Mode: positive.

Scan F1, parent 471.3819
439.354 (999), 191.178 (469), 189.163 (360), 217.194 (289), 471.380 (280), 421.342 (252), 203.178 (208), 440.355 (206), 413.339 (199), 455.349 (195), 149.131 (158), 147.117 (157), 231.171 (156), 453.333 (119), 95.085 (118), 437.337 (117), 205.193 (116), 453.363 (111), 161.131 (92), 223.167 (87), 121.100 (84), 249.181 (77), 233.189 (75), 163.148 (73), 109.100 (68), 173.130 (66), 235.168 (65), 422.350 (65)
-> C31H51O3+; most likely C31H50O3 as [M+H]+. No structure assigned. Observed at 849 s.
Fragment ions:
  m/z 95.085 C7H11+
  m/z 109.100 C8H13+
  m/z 161.131 C12H17+
  m/z 189.163 C14H21+
  m/z 203.178 C15H23+
  m/z 205.193 C15H25+
  m/z 217.194 C16H25+
  m/z 223.167 C14H23O2+
  m/z 233.189 C16H25O+
  m/z 235.168 C15H23O2+
  m/z 413.339 C28H45O2+ loss of C3H6O
  m/z 421.342 C30H45O+ loss of CH6O2
  m/z 437.337 C30H45O2+ loss of CH6O
  m/z 439.354 C30H47O2+ loss of CH4O
  m/z 455.349 C30H47O3+ loss of CH4
  m/z 471.380 C31H51O3+ precursor

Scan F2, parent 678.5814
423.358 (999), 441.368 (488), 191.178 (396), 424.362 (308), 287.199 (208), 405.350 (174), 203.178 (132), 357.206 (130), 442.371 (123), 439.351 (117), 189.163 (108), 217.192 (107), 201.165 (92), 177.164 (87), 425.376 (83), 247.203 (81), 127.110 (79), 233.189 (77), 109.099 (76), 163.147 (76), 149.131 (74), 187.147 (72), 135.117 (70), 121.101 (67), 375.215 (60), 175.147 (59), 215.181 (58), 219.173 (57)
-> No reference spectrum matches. Formula candidates: C45H76NO3+ (70% of fragment height). Fragments with one fitting formula: 163.147 C12H19+. Observed at 836 s.

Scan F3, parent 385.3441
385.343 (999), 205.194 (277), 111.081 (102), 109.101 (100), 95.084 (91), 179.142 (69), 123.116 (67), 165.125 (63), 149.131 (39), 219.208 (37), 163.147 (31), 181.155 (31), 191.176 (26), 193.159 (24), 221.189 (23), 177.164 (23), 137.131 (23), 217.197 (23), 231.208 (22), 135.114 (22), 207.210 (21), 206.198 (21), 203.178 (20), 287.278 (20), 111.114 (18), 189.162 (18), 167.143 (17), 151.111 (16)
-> C27H45O+; most likely C27H44O as [M+H]+. No structure assigned. Observed at 850 s.
Fragment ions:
  m/z 95.084 C7H11+
  m/z 109.101 C8H13+
  m/z 123.116 C9H15+
  m/z 137.131 C10H17+
  m/z 151.111 C10H15O+
  m/z 163.147 C12H19+
  m/z 179.142 C12H19O+
  m/z 189.162 C14H21+ loss of C13H24O
  m/z 203.178 C15H23+ loss of C12H22O
  m/z 205.194 C15H25+ loss of C12H20O
  m/z 221.189 C15H25O+ loss of C12H20
  m/z 231.208 C17H27+ loss of C10H18O
  m/z 385.343 C27H45O+ precursor

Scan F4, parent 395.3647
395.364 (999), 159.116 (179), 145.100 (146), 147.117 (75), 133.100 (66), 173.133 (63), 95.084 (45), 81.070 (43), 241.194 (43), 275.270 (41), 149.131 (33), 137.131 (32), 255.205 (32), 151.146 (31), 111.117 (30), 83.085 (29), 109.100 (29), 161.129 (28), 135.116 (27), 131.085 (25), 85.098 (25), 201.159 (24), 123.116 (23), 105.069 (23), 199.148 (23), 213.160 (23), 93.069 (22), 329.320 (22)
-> Ion formula probably C29H47+. Likely class: Steroids and steroid derivatives. Observed at 848 s.
Fragment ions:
  m/z 81.070 C6H9+
  m/z 83.085 C6H11+
  m/z 93.069 C7H9+
  m/z 95.084 C7H11+
  m/z 105.069 C8H9+
  m/z 109.100 C8H13+
  m/z 111.117 C8H15+
  m/z 123.116 C9H15+
  m/z 131.085 C10H11+
  m/z 133.100 C10H13+
  m/z 135.116 C10H15+
  m/z 137.131 C10H17+
  m/z 145.100 C11H13+
  m/z 147.117 C11H15+
  m/z 151.146 C11H19+
  m/z 159.116 C12H15+
  m/z 199.148 C15H19+ loss of C14H28
  m/z 241.194 C18H25+ loss of C11H22
  m/z 395.364 C29H47+ precursor
Ranked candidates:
  Ikshusterol, CCC(CCC(C)C1CCC2C3C(O)C=C4CC(O)CCC4(C)C3CCC12C)C(C)C as [M+H-2H2O]+ 0.19
  Stigmast-4-ene-3,6-diol, CCC(CCC(C)C1CCC2C3CC(O)C4=CC(O)CCC4(C)C3CCC12C)C(C)C as [M+H-2H2O]+ 0.04
  CCC(CCC(C)C1CCC2C3C=CC4=CC=CCC4(C)C3CCC12C)C(C)C as [M+H]+ 0.04
  none of these 0.73

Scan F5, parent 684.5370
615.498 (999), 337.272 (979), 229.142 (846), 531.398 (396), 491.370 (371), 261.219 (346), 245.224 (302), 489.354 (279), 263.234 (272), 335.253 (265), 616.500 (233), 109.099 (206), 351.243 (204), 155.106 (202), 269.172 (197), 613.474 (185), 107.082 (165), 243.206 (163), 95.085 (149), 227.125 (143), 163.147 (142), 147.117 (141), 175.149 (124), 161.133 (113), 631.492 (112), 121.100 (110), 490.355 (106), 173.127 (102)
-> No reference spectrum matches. No confident formula. Fragments with one fitting formula: 173.127 C8H17N2O2+, 163.147 C12H19+, 155.106 C9H15O2+, 95.085 C7H11+. Observed at 844 s.

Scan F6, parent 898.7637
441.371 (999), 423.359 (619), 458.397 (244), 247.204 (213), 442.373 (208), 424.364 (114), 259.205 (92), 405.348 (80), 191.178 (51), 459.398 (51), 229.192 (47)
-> C60H100NO4+; most likely C30H48O2 as [2M+NH4]+. No structure assigned. This ion alone may not settle the call. Observed at 847 s.
Fragment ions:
  m/z 247.204 C17H27O+
  m/z 405.348 C30H45+
  m/z 423.359 C30H47O+
  m/z 441.371 C30H49O2+
  m/z 458.397 C30H52NO2+

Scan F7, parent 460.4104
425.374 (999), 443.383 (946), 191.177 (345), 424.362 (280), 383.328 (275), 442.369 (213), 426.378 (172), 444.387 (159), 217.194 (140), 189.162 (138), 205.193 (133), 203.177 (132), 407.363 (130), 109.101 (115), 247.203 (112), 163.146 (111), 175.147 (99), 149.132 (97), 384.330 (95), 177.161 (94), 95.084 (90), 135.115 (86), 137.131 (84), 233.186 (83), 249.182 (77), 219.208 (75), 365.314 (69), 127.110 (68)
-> C30H54NO2+; most likely C30H50O2 as [M+NH4]+. No structure assigned. Observed at 840 s.

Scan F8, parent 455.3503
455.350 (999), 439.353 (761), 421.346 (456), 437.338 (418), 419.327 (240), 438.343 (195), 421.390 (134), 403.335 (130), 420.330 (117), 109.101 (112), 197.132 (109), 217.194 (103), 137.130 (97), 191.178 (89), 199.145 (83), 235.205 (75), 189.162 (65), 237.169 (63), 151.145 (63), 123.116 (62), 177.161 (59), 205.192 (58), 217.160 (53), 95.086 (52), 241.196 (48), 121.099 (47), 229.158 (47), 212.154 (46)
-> The ion is C30H47O3+. Observed at 850 s.

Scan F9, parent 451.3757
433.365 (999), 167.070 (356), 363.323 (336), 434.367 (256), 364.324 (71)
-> C28H51O4+; most likely C28H50O4 as [M+H]+. No structure assigned. Observed at 838 s.
Fragment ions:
  m/z 167.070 C9H11O3+
  m/z 363.323 C24H43O2+ loss of C4H8O2
  m/z 433.365 C28H49O3+ loss of H2O

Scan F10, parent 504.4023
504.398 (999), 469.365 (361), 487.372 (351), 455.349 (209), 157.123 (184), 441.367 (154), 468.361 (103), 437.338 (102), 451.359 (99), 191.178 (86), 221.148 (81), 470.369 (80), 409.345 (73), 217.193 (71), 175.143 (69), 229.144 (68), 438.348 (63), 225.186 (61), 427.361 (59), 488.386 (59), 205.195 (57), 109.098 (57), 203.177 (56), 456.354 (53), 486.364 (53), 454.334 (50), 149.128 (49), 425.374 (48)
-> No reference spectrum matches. No confident formula. Neutral losses: H2O + NH3 to 469.365. Observed at 847 s.

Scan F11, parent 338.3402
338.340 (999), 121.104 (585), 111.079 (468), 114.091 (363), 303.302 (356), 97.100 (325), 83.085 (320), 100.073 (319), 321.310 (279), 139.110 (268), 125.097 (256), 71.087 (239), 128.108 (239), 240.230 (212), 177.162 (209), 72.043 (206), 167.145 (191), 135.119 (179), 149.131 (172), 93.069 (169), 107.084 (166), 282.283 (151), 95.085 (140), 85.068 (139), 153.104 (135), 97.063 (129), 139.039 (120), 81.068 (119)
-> The ion is C22H44NO+. Observed at 853 s.

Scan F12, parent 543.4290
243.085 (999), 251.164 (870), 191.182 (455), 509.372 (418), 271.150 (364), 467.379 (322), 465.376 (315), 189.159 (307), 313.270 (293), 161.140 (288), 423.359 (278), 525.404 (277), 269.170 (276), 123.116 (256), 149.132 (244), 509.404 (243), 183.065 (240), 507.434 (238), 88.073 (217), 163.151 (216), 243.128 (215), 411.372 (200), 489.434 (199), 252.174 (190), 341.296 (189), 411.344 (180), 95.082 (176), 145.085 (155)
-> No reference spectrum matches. No confident formula. Fragments with one fitting formula: 145.085 C7H13O3+, 123.116 C9H15+. Observed at 837 s.

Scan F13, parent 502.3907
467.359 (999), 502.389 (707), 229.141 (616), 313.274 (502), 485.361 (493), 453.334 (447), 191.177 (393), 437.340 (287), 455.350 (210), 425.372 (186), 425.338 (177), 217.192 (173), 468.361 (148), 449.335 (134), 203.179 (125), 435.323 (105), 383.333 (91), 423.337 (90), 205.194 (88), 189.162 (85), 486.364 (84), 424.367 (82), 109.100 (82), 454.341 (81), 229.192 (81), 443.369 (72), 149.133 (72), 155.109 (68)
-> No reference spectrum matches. No confident formula. Fragments with one fitting formula: 109.100 C8H13+. Observed at 847 s.

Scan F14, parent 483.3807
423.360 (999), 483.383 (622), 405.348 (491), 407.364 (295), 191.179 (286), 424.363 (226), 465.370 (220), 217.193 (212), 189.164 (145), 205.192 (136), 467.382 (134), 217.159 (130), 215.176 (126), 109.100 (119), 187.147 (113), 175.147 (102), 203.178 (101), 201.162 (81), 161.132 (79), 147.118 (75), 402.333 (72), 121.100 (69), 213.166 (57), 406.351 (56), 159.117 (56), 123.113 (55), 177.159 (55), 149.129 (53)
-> C32H51O3+; most likely C32H50O3 as [M+H]+. No structure assigned. Likely class: Prenol lipids. Observed at 843 s.
Fragment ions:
  m/z 109.100 C8H13+
  m/z 161.132 C12H17+
  m/z 175.147 C13H19+
  m/z 187.147 C14H19+
  m/z 201.162 C15H21+
  m/z 203.178 C15H23+
  m/z 217.193 C16H25+
  m/z 405.348 C30H45+ loss of C2H6O3
  m/z 407.364 C30H47+ loss of C2H4O3
  m/z 423.360 C30H47O+ loss of C2H4O2
  m/z 465.370 C32H49O2+ loss of H2O
  m/z 483.383 C32H51O3+ precursor

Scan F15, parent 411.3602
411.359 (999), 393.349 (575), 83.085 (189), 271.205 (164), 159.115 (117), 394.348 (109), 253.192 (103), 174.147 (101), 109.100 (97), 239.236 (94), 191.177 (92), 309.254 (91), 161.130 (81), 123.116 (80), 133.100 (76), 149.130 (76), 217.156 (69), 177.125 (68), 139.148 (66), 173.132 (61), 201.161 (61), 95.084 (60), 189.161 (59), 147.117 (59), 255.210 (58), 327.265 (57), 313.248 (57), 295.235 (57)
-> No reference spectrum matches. No confident formula. Neutral losses: H2O to 393.349. Fragments with one fitting formula: 133.100 C10H13+, 123.116 C9H15+, 109.100 C8H13+, 95.084 C7H11+, 83.085 C6H11+. Observed at 850 s.

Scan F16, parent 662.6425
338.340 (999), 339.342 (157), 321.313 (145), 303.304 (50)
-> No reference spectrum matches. Formula candidates: C43H84NO3+ (74% of fragment height). The first would be C43H83NO3 as [M+H]+. Under C43H84NO3+: main product ions: 338.340 C22H44NO+, 321.313 C22H41O+, 303.304 C22H39+. Observed at 851 s.

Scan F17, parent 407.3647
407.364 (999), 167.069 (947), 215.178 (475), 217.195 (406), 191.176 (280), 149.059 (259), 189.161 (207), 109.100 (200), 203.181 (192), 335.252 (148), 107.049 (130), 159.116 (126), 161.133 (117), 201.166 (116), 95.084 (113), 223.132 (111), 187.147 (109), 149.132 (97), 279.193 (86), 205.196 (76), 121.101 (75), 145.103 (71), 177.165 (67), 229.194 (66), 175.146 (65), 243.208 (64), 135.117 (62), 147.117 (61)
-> Ion formula probably C30H47+. Observed at 843 s.

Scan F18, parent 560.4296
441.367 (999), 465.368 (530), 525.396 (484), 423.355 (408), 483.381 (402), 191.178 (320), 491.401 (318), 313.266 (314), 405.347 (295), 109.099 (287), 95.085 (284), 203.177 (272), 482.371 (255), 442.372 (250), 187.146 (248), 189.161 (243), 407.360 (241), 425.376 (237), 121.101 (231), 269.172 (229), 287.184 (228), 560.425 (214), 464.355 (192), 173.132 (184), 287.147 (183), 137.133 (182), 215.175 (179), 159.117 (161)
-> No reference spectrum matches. No confident formula. Fragments with one fitting formula: 173.132 C13H17+, 95.085 C7H11+. Observed at 837 s.

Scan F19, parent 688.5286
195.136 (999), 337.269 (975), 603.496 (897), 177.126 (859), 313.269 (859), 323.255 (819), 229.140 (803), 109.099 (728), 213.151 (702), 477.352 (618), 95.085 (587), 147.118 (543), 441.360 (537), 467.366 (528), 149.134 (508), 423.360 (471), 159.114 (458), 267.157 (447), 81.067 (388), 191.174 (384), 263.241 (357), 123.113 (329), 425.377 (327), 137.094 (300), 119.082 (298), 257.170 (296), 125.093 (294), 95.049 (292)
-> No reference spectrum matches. No confident formula. Fragments with one fitting formula: 95.085 C7H11+, 95.049 C6H7O+. Observed at 836 s.

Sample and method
Sample origin: Euphorbia abdelkuri
Instrument: maXis
Extract: ethyl acetate then acetonitrile
Material: whole plant, pooled specimens
Setting: botanical garden greenhouse
Method: LC-MS/MS reverse phase C18, ESI positive, qTOF maXis II
Title: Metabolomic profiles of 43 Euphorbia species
Tags: Euphorbia, LC-MS
Accession: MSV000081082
